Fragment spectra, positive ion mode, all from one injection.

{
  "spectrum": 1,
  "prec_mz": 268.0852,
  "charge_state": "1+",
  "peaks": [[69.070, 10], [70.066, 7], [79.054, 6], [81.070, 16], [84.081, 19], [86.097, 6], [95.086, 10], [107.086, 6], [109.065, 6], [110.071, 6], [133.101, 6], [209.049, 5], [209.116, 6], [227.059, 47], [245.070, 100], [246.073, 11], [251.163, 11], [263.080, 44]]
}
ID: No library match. No confident formula. Low-mass fragments fit 84.081 C5H10N+, 81.070 C6H9+, 69.070 C5H9+. Eluted at 2.8 min.

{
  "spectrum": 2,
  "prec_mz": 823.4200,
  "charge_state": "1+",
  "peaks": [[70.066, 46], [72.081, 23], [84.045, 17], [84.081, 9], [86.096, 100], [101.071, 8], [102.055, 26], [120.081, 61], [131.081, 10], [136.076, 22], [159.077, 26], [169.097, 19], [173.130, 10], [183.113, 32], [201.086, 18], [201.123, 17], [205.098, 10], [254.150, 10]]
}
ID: Likely formula C37H58N8O13 ([M+H]+, ion C37H59N8O13+). Eluted at 2.8 min.

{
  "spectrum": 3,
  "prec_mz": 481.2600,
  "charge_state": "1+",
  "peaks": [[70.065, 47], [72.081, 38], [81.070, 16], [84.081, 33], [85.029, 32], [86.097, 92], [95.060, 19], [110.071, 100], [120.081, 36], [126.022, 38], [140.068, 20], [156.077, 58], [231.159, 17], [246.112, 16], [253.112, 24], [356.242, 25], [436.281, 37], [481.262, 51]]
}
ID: Likely formula C21H40N2O8S ([M+H]+, ion C21H41N2O8S+). A better scan would help confirm this. Eluted at 2.8 min.
Structure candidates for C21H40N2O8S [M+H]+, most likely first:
C[N+](C)(C)CC(CC(=O)[O-])OC(=O)CCCCCCCCCCC(=O)NCCS(=O)(=O)O (in silico) (0.15)
something else (0.85)

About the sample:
Source: Mus musculus
Acquired on: Q Exactive
Preparation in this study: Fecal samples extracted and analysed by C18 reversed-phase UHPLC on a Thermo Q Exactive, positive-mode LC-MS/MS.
Sample metadata: latitude and longitude as deposited: 42.06 N, 87.67 W; method: C18 RP UHPLC, Q Exactive, positive mode; strain: C57BL/6N; material: feces; time: day 2 of sleep disruption; medium: regular chow diet; treatment: sleep disruption
Study: ONR MouseStudy
